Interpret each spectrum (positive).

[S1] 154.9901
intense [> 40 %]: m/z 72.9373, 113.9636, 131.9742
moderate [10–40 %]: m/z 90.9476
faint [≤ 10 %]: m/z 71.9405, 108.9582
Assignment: Reads as inorganic or metal-containing ion. Retention time: 266 s.

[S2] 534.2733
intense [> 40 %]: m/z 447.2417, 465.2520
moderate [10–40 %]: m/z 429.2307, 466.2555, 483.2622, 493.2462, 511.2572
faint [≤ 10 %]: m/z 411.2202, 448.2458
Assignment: Candidate ion formulas, none certain: C25H44NO9S+ 0.43. Retention time: 283 s.

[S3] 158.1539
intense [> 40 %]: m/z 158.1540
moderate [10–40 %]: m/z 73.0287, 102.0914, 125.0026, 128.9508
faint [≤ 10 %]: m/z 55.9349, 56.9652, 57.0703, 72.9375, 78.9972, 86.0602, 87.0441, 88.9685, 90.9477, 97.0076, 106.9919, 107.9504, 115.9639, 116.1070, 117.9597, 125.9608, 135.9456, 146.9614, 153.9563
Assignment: Ion C9H20NO+, likely [M+H]+ of C9H19NO; structure open. Retention time: 296 s.

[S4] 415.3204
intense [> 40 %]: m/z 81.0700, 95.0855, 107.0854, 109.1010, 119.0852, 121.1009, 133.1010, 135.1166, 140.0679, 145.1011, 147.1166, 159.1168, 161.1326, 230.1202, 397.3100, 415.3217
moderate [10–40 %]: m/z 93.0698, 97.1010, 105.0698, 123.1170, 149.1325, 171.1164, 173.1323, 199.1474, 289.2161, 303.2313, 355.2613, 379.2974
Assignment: [M+H-2H2O]+ of C27H46O5; probably trihydroxycholestanoic acid, CC(CCCC(C)C1CCC2C3C(O)CC4CC(O)CCC4(C)C3CC(O)C12C)C(=O)O or a near isomer. Likely class: Steroids and steroid derivatives. Retention time: 285 s.
Assigned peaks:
- 81.0700 C6H9+
- 93.0698 C7H9+
- 95.0855 C7H11+
- 97.1010 C7H13+
- 105.0698 C8H9+
- 107.0854 C8H11+
- 109.1010 C8H13+
- 119.0852 C9H11+
- 121.1009 C9H13+
- 123.1170 C9H15+
- 133.1010 C10H13+
- 135.1166 C10H15+
- 145.1011 C11H13+
- 147.1166 C11H15+
- 149.1325 C11H17+
- 159.1168 C12H15+
- 161.1326 C12H17+
- 171.1164 C13H15+
- 173.1323 C13H17+
- 199.1474 C15H19+
- 289.2161 C19H29O2+ loss of C8H14O
- 303.2313 C20H31O2+ loss of C7H12O
- 397.3100 C27H41O2+ loss of H2O
- 415.3217 C27H43O3+ (precursor)
Ranked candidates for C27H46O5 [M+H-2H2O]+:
- trihydroxycholestanoic acid, CC(CCCC(C)C1CCC2C3C(O)CC4CC(O)CCC4(C)C3CC(O)C12C)C(=O)O, p=0.19
- CC(CCCC(C)C1CC(O)C2C3C(O)CC4CC(O)CCC4(C)C3CCC12C)C(=O)O, p=0.06
- CCC1C(O)C2C(CC(O)C3(C)C(C(C)CC(C)C(=O)O)CCC23)C2(C)CCC(O)CC12, p=0.04
- other, p=0.71

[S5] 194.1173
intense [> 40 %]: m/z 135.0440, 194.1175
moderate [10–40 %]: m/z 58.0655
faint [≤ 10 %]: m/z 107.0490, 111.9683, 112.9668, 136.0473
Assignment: Tentatively (4-carboxyphenyl)methyl-trimethylazanium, C[N+](C)(C)Cc1ccc(C(=O)O)cc1 (C11H16NO2, [M]+). Retention time: 280 s.
Assigned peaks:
- 58.0655 C3H8N+ loss of C8H8O2
- 107.0490 C7H7O+ loss of C4H9NO
- 135.0440 C8H7O2+ loss of C3H9N
- 194.1175 C11H16NO2+ (precursor)
Ranked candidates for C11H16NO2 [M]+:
- (4-carboxyphenyl)methyl-trimethylazanium, C[N+](C)(C)Cc1ccc(C(=O)O)cc1, p=0.57
- (3-carboxyphenyl)methyl-trimethylazanium, C[N+](C)(C)Cc1cccc(C(=O)O)c1, p=0.06
- other, p=0.37

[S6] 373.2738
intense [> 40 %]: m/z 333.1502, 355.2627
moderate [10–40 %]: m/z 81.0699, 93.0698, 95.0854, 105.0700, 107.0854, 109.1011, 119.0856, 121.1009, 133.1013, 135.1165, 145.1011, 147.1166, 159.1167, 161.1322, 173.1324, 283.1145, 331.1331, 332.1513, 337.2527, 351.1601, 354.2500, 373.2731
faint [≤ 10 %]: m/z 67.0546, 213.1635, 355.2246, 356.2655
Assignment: The ion is C24H37O3+. Likely class: Steroids and steroid derivatives. Retention time: 289 s.
Assigned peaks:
- 67.0546 C5H7+
- 81.0699 C6H9+
- 93.0698 C7H9+
- 95.0854 C7H11+
- 105.0700 C8H9+
- 107.0854 C8H11+
- 109.1011 C8H13+
- 119.0856 C9H11+
- 121.1009 C9H13+
- 133.1013 C10H13+
- 135.1165 C10H15+
- 145.1011 C11H13+
- 147.1166 C11H15+
- 159.1167 C12H15+
- 161.1322 C12H17+
- 173.1324 C13H17+
- 213.1635 C16H21+ loss of C8H16O3
- 337.2527 C24H33O+ loss of 2 H2O
- 355.2627 C24H35O2+ loss of H2O
- 373.2731 C24H37O3+ (precursor)

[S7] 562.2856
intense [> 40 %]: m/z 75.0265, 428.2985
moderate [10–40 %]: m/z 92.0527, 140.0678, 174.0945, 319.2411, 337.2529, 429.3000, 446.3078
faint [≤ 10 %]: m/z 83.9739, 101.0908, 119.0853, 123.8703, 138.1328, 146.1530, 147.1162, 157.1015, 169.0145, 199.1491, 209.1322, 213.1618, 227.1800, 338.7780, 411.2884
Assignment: Ion C27H48NO7S2+, likely [M+H]+ of C27H47NO7S2; structure open. Likely class: Steroids and steroid derivatives. Retention time: 252 s.
Assigned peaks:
- 75.0265 C3H7S+
- 92.0527 C3H10NS+
- 119.0853 C9H11+
- 146.1530 C8H20NO+
- 147.1162 C11H15+
- 157.1015 C12H13+
- 169.0145 C8H9S2+
- 174.0945 C8H16NOS+
- 209.1322 C16H17+
- 227.1800 C17H23+
- 319.2411 C24H31+
- 337.2529 C24H33O+
Ranked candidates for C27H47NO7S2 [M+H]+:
- CSCCNC(=O)CCC(C)C1CCC2C3C(O)CC4CC(OS(=O)(=O)O)CCC4(C)C3CC(O)C12C (in silico), p=0.12
- CSCCNC(=O)CCC(C)C1CCC2C3C(OS(=O)(=O)O)CC4CC(O)CCC4(C)C3CC(O)C12C (in silico), p=0.04
- other, p=0.84

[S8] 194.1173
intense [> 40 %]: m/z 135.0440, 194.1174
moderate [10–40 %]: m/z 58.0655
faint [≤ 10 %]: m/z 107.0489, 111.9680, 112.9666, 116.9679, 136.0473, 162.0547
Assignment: Tentatively (4-carboxyphenyl)methyl-trimethylazanium, C[N+](C)(C)Cc1ccc(C(=O)O)cc1 (C11H16NO2, [M]+). Retention time: 258 s.
Assigned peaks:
- 58.0655 C3H8N+ loss of C8H8O2
- 107.0489 C7H7O+ loss of C4H9NO
- 135.0440 C8H7O2+ loss of C3H9N
- 194.1174 C11H16NO2+ (precursor)
Ranked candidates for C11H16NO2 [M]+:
- (4-carboxyphenyl)methyl-trimethylazanium, C[N+](C)(C)Cc1ccc(C(=O)O)cc1, p=0.57
- (3-carboxyphenyl)methyl-trimethylazanium, C[N+](C)(C)Cc1cccc(C(=O)O)c1, p=0.06
- other, p=0.37

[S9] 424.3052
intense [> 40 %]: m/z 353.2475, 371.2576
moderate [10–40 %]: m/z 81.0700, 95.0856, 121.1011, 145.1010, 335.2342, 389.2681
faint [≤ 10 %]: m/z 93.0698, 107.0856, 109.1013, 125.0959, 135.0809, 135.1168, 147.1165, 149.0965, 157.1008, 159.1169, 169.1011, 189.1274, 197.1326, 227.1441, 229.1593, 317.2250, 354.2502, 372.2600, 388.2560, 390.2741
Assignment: [M+NH4]+ of C24H38O5; probably CC(CCC(=O)O)C1CCC2C3C(=O)C(O)C4CC(O)CCC4(C)C3CCC12C or a near isomer. Likely class: Steroids and steroid derivatives. Retention time: 290 s.
Assigned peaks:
- 81.0700 C6H9+
- 95.0856 C7H11+
- 107.0856 C8H11+
- 121.1011 C9H13+
- 125.0959 C8H13O+
- 135.1168 C10H15+
- 145.1010 C11H13+
- 157.1008 C12H13+
- 159.1169 C12H15+
- 189.1274 C13H17O+
- 353.2475 C24H33O2+ loss of H9NO3
- 371.2576 C24H35O3+ loss of 2 H2O + NH3
- 389.2681 C24H37O4+ loss of H2O + NH3
Ranked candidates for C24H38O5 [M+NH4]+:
- CC(CCC(=O)O)C1CCC2C3C(=O)C(O)C4CC(O)CCC4(C)C3CCC12C, p=0.14
- other, p=0.86

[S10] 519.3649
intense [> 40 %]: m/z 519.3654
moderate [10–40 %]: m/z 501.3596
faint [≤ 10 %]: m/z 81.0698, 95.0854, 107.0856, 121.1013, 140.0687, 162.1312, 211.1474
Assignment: Ion C29H52NaO6+, likely [M+Na]+ of C29H52O6; structure open. Retention time: 300 s.

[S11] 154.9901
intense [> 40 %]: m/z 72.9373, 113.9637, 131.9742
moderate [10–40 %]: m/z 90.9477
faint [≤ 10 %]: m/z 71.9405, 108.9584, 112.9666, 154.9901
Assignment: Reads as inorganic or metal-containing ion. Retention time: 297 s.

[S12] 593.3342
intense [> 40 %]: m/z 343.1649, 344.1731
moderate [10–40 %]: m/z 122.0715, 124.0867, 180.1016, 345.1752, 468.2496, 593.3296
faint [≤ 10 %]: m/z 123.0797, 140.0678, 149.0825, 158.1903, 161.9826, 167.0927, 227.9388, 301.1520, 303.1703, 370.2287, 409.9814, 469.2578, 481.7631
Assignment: Tentatively Urobilinogen, CCC1=C(C)C(Cc2[nH]c(Cc3[nH]c(CC4NC(=O)C(C)=C4CC)c(C)c3CCC(=O)O)c(CCC(=O)O)c2C)NC1=O (C33H44N4O6, [M+H]+). Likely class: Tetrapyrroles and derivatives. Retention time: 253 s.
Assigned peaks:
- 122.0715 C6H8N3+
- 123.0797 C8H11O+
- 124.0867 C6H10N3+
- 149.0825 C7H9N4+
- 180.1016 C10H14NO2+
- 303.1703 C17H23N2O3+
- 343.1649 C19H23N2O4+
- 344.1731 C19H24N2O4+•
- 468.2496 C26H34N3O5+ loss of C7H11NO
- 469.2578 C28H37O6+ loss of C5H8N4
- 593.3296 C33H45N4O6+ (precursor)
Ranked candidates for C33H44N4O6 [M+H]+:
- Urobilinogen, CCC1=C(C)C(Cc2[nH]c(Cc3[nH]c(CC4NC(=O)C(C)=C4CC)c(C)c3CCC(=O)O)c(CCC(=O)O)c2C)NC1=O, p=0.65
- other, p=0.35

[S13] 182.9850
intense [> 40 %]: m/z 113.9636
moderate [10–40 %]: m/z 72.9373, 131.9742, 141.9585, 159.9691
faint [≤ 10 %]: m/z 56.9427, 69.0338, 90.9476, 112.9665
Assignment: Reads as inorganic or metal-containing ion. Retention time: 288 s.

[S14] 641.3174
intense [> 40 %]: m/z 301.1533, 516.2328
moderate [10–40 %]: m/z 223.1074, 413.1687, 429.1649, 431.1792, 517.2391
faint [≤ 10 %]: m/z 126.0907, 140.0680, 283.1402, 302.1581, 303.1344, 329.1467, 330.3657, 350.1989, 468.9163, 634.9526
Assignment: Best ion formula, uncertain: C33H45N4O9+. This ion alone may not settle the call. Retention time: 284 s.
Assigned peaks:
- 126.0907 C7H12NO+
- 223.1074 C11H15N2O3+
- 283.1402 C12H19N4O4+
- 303.1344 C16H19N2O4+
- 413.1687 C19H27NO9+•
- 429.1649 C22H25N2O7+
- 516.2328 C26H34N3O8+ loss of C7H11NO

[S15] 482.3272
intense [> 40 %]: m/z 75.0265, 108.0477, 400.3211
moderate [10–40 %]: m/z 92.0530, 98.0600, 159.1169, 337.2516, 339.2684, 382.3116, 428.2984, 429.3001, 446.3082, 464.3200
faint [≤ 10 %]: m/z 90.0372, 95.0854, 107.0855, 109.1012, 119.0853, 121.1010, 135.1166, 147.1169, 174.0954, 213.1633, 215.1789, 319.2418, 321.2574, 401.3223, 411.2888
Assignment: Ion C27H48NO4S+, likely [M+H]+ of C27H47NO4S; structure open. Likely class: Steroids and steroid derivatives. Retention time: 271 s.
Assigned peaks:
- 75.0265 C3H7S+
- 90.0372 C3H8NS+
- 92.0530 C3H10NS+
- 95.0854 C7H11+
- 98.0600 C5H8NO+
- 107.0855 C8H11+
- 108.0477 C3H10NOS+
- 109.1012 C8H13+
- 119.0853 C9H11+
- 121.1010 C9H13+
- 135.1166 C10H15+
- 147.1169 C11H15+
- 159.1169 C12H15+
- 174.0954 C8H16NOS+
- 213.1633 C16H21+
- 215.1789 C16H23+
- 319.2418 C24H31+ loss of C3H17NO4S
- 321.2574 C24H33+ loss of C3H15NO4S
- 337.2516 C24H33O+ loss of C3H15NO3S
- 339.2684 C24H35O+ loss of C3H13NO3S
- 382.3116 C26H40NO+ loss of CH8O3S
- 400.3211 C26H42NO2+ loss of CH6O2S
- 428.2984 C27H42NOS+ loss of 3 H2O
- 446.3082 C27H44NO2S+ loss of 2 H2O
- 464.3200 C27H46NO3S+ loss of H2O
Ranked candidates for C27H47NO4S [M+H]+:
- CC(CCC(=O)NCCS(C)=O)C1CCC2C3C(O)CC4CC(O)CCC4(C)C3CCC12C, p=0.10
- CC(CCC(=O)NCCS(C)=O)C1CCC2C3CCC4CC(O)CCC4(C)C3CC(O)C12C, p=0.08
- CSCCNC(=O)CCC(C)C1CCC2C3C(O)CC4CC(O)CCC4(C)C3CC(O)C12C, p=0.05
- CSCCNC(=O)CCC(C)C1CCC2C3C(O)C(O)C4CC(O)CCC4(C)C3CCC12C, p=0.03
- CC(CCC(=O)NCCS(C)=O)C1CCC2C3CC(O)C4CC(O)CCC4(C)C3CCC12C (in silico), p=0.03
- other, p=0.71

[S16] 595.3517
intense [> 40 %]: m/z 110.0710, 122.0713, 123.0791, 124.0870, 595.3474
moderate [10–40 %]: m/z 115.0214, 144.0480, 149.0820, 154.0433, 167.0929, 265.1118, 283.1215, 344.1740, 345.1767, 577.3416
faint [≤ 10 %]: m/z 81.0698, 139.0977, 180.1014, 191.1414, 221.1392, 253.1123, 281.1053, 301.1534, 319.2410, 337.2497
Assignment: Neutral losses: H2O to 577.3416. Small ions: 167.0929 C7H11N4O+, 149.0820 C7H9N4+, 139.0977 C6H11N4+, 124.0870 C6H10N3+, 122.0713 C6H8N3+, 110.0710 C5H8N3+. Often a marker: 110.0710 (histidine immonium); isomers are possible. Retention time: 250 s.

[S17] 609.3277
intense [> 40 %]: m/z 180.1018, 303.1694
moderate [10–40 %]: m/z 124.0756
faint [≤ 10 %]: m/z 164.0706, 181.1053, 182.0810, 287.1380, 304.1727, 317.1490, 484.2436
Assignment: Ion C33H45N4O7+, likely [M+H]+ of C33H44N4O7; structure open. Likely class: Tetrapyrroles and derivatives. Retention time: 257 s.
Assigned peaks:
- 124.0756 C7H10NO+
- 164.0706 C9H10NO2+
- 180.1018 C10H14NO2+
- 182.0810 C9H12NO3+
- 303.1694 C17H23N2O3+
- 484.2436 C26H34N3O6+ loss of C7H11NO
Ranked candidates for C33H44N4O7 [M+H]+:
- CCC1=C(C)C(Cc2[nH]c(Cc3[nH]c(CC4NC(=O)C(C)=C4CCO)c(C)c3CCC(=O)O)c(CCC(=O)O)c2C)NC1=O, p=0.30
- CC=C1C(=O)NC(Cc2[nH]c(Cc3[nH]c(=CC4NC(=O)C(C)C4CC)c(=CO)c3CCC(=O)O)c(CCC(=O)O)c2C)C1C, p=0.04
- CCC1C(=O)NC(Cc2[nH]c(Cc3[nH]c(C=C4NC(=O)C(C)C4CC)c(C)c3CCC(=O)O)c(CCC(=O)O)c2C)C1=CO, p=0.04
- other, p=0.62

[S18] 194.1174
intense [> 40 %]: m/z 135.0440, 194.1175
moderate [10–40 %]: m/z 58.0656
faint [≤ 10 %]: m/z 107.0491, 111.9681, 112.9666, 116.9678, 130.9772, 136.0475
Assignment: Tentatively (4-carboxyphenyl)methyl-trimethylazanium, C[N+](C)(C)Cc1ccc(C(=O)O)cc1 (C11H16NO2, [M]+). Retention time: 292 s.
Assigned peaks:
- 58.0656 C3H8N+ loss of C8H8O2
- 107.0491 C7H7O+ loss of C4H9NO
- 135.0440 C8H7O2+ loss of C3H9N
- 194.1175 C11H16NO2+ (precursor)
Ranked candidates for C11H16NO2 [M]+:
- (4-carboxyphenyl)methyl-trimethylazanium, C[N+](C)(C)Cc1ccc(C(=O)O)cc1, p=0.57
- (3-carboxyphenyl)methyl-trimethylazanium, C[N+](C)(C)Cc1cccc(C(=O)O)c1, p=0.06
- other, p=0.37

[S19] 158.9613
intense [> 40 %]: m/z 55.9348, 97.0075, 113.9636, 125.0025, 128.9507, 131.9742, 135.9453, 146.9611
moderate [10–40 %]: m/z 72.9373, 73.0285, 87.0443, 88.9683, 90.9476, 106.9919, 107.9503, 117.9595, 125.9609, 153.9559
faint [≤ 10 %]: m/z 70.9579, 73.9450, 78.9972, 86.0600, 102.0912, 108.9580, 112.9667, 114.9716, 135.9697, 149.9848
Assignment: Reads as inorganic or metal-containing ion. Retention time: 253 s.

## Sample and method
Sample origin: Mus musculus
MS platform: Q Exactive
Preparation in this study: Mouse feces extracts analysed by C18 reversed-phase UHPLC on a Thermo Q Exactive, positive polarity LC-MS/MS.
Genotype: wild type
Material: feces
Medium: high-fat diet
Study: SEED - Fpr1
